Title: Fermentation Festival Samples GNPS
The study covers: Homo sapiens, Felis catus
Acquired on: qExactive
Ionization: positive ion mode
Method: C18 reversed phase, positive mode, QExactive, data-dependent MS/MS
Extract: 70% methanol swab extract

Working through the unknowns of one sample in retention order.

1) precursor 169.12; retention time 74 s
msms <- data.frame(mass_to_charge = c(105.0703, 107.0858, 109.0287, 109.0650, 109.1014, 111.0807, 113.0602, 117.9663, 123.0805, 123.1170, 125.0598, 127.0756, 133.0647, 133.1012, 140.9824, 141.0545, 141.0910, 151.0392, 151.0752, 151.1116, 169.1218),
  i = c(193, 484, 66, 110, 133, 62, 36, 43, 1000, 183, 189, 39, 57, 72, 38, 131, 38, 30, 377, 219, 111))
By mass alone: 123.0805 C8H11O+, 111.0807 C7H11O+, 109.0650 C7H9O+.

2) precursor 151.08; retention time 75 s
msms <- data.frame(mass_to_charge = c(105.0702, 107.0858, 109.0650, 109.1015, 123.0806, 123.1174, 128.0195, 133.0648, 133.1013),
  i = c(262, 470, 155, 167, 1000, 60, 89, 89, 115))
No confident match or formula.

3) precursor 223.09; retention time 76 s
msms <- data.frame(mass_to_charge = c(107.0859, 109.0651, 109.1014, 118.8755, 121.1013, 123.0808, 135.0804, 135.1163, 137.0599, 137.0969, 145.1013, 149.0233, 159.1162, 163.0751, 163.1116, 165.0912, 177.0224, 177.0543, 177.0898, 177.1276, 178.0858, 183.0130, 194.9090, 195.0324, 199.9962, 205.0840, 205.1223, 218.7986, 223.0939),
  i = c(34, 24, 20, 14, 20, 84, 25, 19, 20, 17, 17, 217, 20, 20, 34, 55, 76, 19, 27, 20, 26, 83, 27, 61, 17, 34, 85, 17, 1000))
By mass alone: 163.1116 C11H15O+, 145.1013 C11H13+, 135.1163 C10H15+, 135.0804 C9H11O+, 123.0808 C8H11O+, 109.1014 C8H13+, 109.0651 C7H9O+, 107.0859 C8H11+.

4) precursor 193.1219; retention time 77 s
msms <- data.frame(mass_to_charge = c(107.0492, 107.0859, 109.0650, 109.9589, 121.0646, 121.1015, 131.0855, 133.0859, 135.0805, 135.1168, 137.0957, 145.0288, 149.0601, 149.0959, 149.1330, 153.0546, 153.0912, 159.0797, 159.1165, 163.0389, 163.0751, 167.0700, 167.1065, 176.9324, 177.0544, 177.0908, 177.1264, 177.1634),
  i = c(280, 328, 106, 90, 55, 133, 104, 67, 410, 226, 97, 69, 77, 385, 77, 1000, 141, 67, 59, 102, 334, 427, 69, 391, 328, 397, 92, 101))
By mass alone: 159.1165 C12H15+, 153.0912 C9H13O2+, 149.1330 C11H17+, 149.0959 C10H13O+, 135.1168 C10H15+, 135.0805 C9H11O+, 131.0855 C10H11+, 121.0646 C8H9O+, 109.0650 C7H9O+, 107.0859 C8H11+, 107.0492 C7H7O+.

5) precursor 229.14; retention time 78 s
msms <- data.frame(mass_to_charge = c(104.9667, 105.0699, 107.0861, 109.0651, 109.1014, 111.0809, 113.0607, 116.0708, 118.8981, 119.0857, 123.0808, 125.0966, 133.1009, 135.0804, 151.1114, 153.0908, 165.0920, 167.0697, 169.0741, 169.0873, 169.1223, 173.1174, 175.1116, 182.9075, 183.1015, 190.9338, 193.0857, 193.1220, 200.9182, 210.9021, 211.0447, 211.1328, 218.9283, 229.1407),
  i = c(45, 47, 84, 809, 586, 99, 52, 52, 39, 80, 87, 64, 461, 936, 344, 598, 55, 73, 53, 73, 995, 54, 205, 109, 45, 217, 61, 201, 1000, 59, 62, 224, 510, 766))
Not annotated.

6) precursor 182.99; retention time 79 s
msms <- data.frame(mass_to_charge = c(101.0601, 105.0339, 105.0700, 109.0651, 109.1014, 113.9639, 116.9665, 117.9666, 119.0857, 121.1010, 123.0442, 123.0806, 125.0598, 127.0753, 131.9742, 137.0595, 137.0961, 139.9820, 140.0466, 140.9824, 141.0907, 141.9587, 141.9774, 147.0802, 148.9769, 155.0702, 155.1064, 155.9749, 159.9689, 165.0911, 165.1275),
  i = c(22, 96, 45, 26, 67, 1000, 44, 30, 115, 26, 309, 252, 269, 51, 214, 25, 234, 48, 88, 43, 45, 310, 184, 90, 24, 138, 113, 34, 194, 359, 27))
Likely inorganic or metal-containing ion. This scan alone may not settle the call. Confidence 0.78.

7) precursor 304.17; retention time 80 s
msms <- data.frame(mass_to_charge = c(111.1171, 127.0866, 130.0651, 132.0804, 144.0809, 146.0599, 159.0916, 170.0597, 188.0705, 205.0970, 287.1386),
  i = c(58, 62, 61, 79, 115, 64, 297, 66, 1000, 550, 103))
By mass alone: 144.0809 C10H10N+, 132.0804 C9H10N+, 130.0651 C9H8N+, 127.0866 C6H11N2O+, 111.1171 C8H15+.

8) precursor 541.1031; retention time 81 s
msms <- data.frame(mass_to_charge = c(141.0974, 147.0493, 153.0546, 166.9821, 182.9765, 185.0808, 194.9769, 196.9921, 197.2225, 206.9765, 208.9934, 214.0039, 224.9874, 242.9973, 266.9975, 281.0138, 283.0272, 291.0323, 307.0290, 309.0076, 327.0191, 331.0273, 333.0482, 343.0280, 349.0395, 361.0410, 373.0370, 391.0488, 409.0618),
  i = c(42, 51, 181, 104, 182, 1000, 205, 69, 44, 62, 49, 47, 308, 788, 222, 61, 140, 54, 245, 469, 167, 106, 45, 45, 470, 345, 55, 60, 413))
By mass alone: 153.0546 C8H9O3+.

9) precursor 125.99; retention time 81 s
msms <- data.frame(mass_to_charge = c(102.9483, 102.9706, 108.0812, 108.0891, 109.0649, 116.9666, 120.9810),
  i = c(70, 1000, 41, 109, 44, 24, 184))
Likely inorganic or metal-containing ion. Confidence 0.80.

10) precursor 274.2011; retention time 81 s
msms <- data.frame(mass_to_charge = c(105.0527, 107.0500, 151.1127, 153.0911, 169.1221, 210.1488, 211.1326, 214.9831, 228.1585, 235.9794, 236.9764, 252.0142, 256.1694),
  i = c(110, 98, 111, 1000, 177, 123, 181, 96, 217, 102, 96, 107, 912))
By mass alone: 169.1221 C10H17O2+.

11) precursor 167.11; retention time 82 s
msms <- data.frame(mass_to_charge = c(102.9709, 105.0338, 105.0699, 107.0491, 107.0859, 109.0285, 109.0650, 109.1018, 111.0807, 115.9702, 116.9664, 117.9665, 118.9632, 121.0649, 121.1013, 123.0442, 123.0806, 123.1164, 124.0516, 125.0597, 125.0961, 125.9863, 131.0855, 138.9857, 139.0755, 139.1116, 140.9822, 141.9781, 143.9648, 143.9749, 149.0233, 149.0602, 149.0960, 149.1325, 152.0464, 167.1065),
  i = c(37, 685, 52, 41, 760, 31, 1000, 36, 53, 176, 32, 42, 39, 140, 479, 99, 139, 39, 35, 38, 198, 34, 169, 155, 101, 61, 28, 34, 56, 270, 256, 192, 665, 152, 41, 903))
No confident match or formula.

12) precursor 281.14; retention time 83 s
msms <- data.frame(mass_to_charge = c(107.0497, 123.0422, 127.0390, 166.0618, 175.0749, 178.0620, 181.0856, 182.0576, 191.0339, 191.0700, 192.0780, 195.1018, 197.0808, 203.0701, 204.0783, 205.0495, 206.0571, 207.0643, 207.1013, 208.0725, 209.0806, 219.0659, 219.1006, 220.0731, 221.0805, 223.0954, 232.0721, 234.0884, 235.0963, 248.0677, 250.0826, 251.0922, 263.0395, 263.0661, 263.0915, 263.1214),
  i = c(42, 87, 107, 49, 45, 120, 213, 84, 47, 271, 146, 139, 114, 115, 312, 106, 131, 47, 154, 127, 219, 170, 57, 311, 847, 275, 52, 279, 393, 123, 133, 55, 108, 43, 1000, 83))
Likely calcium adduct ion: CaC12H26O3Na+. Confidence 0.53.

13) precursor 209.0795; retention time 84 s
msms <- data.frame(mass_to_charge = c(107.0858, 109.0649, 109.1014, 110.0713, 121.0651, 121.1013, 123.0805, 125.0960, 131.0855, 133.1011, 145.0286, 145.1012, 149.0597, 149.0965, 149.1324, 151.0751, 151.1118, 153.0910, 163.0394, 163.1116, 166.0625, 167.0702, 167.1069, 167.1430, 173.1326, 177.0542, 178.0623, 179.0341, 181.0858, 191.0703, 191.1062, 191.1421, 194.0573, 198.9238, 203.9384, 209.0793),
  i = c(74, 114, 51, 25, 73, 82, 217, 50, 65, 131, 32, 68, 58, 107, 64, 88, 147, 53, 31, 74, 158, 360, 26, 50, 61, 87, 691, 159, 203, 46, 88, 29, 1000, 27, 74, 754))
By mass alone: 149.0965 C10H13O+, 133.1011 C10H13+, 131.0855 C10H11+, 123.0805 C8H11O+, 121.0651 C8H9O+, 109.1014 C8H13+, 109.0649 C7H9O+, 107.0858 C8H11+.

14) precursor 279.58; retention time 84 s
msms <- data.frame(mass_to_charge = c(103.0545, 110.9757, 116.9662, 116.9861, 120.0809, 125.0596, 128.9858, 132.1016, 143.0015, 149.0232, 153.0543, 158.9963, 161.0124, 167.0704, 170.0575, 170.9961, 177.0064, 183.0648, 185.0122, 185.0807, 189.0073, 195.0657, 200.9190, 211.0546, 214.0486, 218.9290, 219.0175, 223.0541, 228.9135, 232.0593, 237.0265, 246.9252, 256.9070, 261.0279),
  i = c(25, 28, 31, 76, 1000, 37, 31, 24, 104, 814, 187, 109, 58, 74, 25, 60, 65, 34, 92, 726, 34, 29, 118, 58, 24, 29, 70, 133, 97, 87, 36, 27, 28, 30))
No annotation.

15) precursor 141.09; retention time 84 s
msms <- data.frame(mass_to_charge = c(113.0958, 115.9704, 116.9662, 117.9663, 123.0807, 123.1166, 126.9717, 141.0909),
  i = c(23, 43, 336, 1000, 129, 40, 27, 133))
By mass alone: 123.0807 C8H11O+.

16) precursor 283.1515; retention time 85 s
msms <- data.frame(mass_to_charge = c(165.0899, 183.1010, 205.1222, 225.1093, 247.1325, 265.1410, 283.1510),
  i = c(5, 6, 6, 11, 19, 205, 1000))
Unknown.
